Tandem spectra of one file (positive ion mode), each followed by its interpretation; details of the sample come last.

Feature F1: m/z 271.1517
195.0989(100.0%) C7H11N6O+
165.0883(76.0%) C6H9N6+
166.0885(12.8%)
196.0979(12.2%)
271.1541(6.1%) C10H19N6O3+ (precursor)
242.1432(2.9%)
241.1436(2.1%)
249.0350(2.1%)
Call: Best ion formula, uncertain: C10H19N6O3+. Another ion of the same compound would help confirm this. Retention time: 167 s.

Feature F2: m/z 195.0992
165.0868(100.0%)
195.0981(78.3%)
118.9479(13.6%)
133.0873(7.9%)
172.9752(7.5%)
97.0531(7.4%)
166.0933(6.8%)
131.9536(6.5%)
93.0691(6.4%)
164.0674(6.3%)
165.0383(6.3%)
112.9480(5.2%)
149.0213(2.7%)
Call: Best ion formula, uncertain: C9H16NaO3+. A better scan would help confirm this. Retention time: 167 s.

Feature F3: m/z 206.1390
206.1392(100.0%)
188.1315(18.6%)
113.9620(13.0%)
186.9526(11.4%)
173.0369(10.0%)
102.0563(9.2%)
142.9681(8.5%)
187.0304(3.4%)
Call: Best ion formula, uncertain: C9H20NO4+. Retention time: 173 s.

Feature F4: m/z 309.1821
309.1799(100.0%) C16H25N2O4+ (precursor)
120.0806(61.6%) C8H10N+
144.1042(17.3%)
132.1048(6.7%)
307.2180(6.7%)
228.1410(6.2%)
121.0803(5.6%)
104.0622(5.5%)
254.8966(5.4%)
163.1068(5.1%) C6H15N2O3+
163.0717(4.9%) C5H11N2O4+
263.1774(4.9%)
141.9580(4.6%)
289.1815(4.5%)
150.0880(4.3%)
265.1655(4.1%)
264.9159(3.8%)
225.9358(3.7%)
172.0957(3.7%) C8H14NO3+
243.0421(3.3%)
272.9893(3.2%)
122.0606(2.8%) C7H8NO+
256.0826(2.8%)
287.8730(2.5%)
177.0942(2.3%)
267.9444(2.1%)
Call: [M+H]+ of C16H24N2O4; a weak lead is Bestatin, CC(C)CC(NC(=O)C(O)C(N)Cc1ccccc1)C(=O)O or something close to it. Retention time: 177 s.
Possible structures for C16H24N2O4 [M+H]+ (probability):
Bestatin, CC(C)CC(NC(=O)C(O)C(N)Cc1ccccc1)C(=O)O: 61%
other: 39%

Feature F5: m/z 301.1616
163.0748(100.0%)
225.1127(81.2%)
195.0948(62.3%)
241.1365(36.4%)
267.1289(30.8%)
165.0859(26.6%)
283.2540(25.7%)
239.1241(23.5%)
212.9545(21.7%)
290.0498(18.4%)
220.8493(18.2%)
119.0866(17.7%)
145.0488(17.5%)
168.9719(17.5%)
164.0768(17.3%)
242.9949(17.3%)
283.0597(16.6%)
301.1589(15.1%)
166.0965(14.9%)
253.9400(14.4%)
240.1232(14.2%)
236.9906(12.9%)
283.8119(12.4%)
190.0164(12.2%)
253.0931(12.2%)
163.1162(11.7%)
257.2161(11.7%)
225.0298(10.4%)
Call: Best ion formula, uncertain: C11H21N6O4+. A better scan would help confirm this. Retention time: 178 s.

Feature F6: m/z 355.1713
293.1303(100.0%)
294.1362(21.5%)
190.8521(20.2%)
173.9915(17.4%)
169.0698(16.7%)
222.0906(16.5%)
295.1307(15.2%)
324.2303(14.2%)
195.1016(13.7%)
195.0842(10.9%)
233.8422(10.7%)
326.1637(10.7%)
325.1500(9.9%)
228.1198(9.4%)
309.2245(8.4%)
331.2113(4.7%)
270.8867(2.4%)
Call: Composition C12H24N6NaO5+; not identified further. Another ion of the same compound would help confirm this. Some main peaks are unassigned, so the spectrum may be mixed. Retention time: 179 s.

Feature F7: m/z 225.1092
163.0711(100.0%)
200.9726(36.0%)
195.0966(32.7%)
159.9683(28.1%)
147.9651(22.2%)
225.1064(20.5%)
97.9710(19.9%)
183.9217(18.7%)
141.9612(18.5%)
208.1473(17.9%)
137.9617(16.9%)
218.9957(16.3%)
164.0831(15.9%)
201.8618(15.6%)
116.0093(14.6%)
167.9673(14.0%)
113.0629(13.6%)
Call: Composition C10H18NaO4+; not identified further. A better scan would help confirm this. Some main peaks are unassigned, so the spectrum may be mixed. Retention time: 180 s.

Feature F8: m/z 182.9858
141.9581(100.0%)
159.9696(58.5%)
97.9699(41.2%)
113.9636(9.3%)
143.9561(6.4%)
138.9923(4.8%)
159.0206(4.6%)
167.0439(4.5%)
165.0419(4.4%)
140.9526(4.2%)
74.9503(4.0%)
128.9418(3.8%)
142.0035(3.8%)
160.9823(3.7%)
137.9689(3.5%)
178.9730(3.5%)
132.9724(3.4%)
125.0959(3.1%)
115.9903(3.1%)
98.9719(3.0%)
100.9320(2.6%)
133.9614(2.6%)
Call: Reads as inorganic or metal-containing ion. Retention time: 184 s.

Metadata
Organism or sample type: Homo sapiens
Instrument: maXis
Preparation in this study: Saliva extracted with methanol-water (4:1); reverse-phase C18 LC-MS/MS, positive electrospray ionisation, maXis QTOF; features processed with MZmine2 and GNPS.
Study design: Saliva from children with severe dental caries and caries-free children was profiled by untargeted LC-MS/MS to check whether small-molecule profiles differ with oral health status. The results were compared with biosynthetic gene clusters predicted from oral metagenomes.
Sample metadata: extract: methanol-water (4:1); material: saliva; clinical group: severe dental caries; method: C18 reverse phase, ESI positive, maXis; dentition stage: Mixed
Dataset: Children Saliva
